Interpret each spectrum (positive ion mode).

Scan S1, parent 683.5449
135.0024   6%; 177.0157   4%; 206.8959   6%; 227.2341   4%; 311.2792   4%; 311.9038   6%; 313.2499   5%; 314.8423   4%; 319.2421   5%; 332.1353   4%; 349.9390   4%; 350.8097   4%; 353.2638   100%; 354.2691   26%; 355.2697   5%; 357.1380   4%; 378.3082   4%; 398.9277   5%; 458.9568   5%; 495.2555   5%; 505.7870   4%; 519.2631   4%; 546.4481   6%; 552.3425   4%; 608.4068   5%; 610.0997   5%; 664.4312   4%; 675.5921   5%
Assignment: The ion is C38H76NaO8+. This scan alone may not settle the call. Observed at 8.4 min.
Peak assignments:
- m/z 353.2638 C19H38NaO4+
- m/z 319.2421 C24H31+

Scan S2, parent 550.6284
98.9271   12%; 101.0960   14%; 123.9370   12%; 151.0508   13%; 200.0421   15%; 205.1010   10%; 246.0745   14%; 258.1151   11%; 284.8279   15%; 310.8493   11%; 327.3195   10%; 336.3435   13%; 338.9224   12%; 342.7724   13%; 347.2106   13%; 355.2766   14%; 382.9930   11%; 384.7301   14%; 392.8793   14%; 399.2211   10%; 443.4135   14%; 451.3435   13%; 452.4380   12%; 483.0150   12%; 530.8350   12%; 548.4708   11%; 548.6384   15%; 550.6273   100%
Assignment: Best ion formula, uncertain: C38H80N+. Much of the strong signal is not assigned to this ion. Observed at 10.3 min.

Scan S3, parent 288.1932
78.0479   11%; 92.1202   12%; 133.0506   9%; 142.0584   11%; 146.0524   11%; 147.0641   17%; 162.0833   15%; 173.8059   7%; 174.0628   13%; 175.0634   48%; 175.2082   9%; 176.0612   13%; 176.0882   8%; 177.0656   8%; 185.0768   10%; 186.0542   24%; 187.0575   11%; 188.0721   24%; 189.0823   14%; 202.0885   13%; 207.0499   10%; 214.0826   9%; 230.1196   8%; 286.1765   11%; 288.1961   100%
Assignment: The ion is C18H26NO2+. This scan alone may not settle the call. Observed at 9.1 min.

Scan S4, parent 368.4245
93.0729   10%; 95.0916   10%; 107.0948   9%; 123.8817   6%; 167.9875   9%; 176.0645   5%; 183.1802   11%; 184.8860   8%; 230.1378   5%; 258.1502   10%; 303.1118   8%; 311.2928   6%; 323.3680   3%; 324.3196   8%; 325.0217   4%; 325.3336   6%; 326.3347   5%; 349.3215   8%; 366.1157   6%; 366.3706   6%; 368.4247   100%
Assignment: The ion is C25H54N+. This scan alone may not settle the call. Observed at 10.4 min.

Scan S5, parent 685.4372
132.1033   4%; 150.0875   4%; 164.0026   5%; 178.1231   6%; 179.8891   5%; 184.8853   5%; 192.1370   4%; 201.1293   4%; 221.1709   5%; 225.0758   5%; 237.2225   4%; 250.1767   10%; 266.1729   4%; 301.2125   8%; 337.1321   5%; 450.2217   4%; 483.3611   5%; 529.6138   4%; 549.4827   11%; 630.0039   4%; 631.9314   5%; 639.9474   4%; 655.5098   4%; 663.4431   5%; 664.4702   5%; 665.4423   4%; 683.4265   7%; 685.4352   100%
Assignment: The ion is C42H63NaO4P+. Another ion of the same compound would help confirm this. Observed at 9.0 min.

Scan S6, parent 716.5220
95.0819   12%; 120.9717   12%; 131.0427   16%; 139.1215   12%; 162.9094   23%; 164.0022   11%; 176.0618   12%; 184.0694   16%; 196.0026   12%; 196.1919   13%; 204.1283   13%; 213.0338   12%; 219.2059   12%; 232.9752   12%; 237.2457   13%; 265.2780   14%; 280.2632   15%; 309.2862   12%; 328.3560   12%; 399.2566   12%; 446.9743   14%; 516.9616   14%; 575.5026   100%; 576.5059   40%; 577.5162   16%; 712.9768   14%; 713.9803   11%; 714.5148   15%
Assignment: The ion is C39H75NO8P+. Observed at 9.9 min.

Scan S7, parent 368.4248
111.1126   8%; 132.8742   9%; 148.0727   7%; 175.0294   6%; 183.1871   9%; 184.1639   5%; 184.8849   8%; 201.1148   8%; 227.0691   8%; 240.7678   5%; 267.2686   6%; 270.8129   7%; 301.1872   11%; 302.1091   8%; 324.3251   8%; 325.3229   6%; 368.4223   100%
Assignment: Best ion formula, uncertain: C25H54N+. This scan alone may not settle the call. Observed at 9.9 min.

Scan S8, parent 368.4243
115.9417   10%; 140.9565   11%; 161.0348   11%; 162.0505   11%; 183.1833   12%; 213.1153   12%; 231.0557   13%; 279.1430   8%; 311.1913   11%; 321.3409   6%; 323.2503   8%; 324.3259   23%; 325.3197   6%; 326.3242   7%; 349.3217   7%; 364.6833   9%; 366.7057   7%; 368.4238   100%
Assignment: Best ion formula, uncertain: C25H54N+. This scan alone may not settle the call. Much of the strong signal is not assigned to this ion. Observed at 9.4 min.

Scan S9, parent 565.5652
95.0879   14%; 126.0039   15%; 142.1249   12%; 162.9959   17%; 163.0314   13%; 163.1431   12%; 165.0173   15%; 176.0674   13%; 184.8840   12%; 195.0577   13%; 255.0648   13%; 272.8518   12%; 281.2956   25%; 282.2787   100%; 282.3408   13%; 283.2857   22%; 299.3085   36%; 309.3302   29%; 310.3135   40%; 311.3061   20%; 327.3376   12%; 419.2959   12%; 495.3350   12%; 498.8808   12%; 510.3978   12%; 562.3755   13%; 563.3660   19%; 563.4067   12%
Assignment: The ion is C36H73N2O2+. This scan alone may not settle the call. Much of the strong signal is not assigned to this ion. Observed at 10.3 min.

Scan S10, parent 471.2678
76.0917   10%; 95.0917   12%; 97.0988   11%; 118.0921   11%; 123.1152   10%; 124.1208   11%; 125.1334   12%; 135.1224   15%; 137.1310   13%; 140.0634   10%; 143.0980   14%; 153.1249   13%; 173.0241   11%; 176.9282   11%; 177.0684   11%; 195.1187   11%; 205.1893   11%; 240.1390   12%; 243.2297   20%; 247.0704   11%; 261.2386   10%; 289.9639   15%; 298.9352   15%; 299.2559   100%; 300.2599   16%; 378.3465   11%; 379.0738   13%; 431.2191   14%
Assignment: Best ion formula, uncertain: C21H44O9P+. This scan alone may not settle the call. Observed at 6.3 min.

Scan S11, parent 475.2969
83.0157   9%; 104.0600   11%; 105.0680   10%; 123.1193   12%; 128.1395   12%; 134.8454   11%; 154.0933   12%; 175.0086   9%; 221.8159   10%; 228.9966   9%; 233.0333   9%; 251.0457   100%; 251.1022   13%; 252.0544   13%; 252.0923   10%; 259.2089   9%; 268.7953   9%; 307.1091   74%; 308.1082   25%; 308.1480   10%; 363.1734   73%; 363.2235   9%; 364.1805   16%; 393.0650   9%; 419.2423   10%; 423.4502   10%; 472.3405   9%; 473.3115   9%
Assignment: Ion C28H44O4P+, likely [M+H]+ of C28H43O4P; structure open. Observed at 8.4 min.
Possible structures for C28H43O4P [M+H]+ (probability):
- CC(C)(C)CC(C)(C)c1ccc(OP(=O)(O)Oc2ccc(C(C)(C)CC(C)(C)C)cc2)cc1 (0.38)
- bis(4-tert-butylphenyl) 2-ethylhexyl phosphate, CCCCC(CC)COP(=O)(Oc1ccc(C(C)(C)C)cc1)Oc1ccc(C(C)(C)C)cc1 (0.11)
- 2-hexyldecyl diphenyl phosphate, CCCCCCCCC(CCCCCC)COP(=O)(Oc1ccccc1)Oc1ccccc1 (0.04)
- bis(2,4-ditert-butylphenyl) hydrogen phosphate, CC(C)(C)c1ccc(OP(=O)(O)Oc2ccc(C(C)(C)C)cc2C(C)(C)C)c(C(C)(C)C)c1 (0.04)
- none of these (0.43)
Peak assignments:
- m/z 363.1734 C20H28O4P+
- m/z 307.1091 C16H20O4P+
- m/z 251.0457 C12H12O4P+

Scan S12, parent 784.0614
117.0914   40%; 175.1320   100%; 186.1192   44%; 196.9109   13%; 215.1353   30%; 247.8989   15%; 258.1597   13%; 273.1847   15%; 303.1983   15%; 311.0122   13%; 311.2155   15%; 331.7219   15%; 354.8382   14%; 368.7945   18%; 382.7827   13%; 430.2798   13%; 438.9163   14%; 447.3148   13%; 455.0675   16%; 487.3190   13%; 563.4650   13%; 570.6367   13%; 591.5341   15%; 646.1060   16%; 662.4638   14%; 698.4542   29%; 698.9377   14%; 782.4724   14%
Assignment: By mass alone: 117.0914 C6H13O2+. Formula: undetermined. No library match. Observed at 9.9 min.

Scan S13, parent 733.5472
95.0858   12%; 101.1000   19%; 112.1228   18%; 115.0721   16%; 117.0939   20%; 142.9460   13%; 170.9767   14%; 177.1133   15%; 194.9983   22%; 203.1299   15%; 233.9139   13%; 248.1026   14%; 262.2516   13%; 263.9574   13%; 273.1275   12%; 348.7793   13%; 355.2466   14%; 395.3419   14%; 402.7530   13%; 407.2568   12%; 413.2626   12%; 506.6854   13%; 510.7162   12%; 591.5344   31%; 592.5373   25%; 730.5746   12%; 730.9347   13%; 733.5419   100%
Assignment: Best ion formula, uncertain: C39H78N2O8P+. Another ion of the same compound would help confirm this. Observed at 10.0 min.

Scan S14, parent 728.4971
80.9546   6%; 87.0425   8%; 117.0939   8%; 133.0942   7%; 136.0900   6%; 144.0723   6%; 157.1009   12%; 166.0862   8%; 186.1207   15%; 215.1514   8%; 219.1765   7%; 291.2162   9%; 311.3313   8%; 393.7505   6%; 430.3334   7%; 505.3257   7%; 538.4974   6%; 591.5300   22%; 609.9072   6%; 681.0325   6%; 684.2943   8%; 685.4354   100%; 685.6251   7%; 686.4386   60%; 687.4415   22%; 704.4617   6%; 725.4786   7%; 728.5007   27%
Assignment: By mass alone: 157.1009 C12H13+, 87.0425 C4H7O2+. Formula: undetermined. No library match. Observed at 9.4 min.

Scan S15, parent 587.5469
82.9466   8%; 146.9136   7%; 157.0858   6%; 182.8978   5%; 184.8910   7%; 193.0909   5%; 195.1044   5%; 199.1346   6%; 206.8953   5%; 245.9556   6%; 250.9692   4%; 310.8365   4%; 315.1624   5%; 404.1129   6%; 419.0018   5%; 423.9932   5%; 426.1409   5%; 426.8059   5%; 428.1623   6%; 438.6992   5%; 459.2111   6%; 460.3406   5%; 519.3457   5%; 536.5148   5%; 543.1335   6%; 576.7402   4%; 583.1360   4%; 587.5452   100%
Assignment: Best ion formula, uncertain: C36H72N2NaO2+. Another ion of the same compound would help confirm this. Observed at 10.4 min.

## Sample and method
Species: Achromobacter xylosoxidans
Acquired on: maXis
Preparation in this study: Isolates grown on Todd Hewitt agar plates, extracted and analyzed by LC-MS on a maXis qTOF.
Medium: Todd Hewitt agar
Material: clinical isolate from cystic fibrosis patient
Study: CF Strains Todd Hewitt Agar
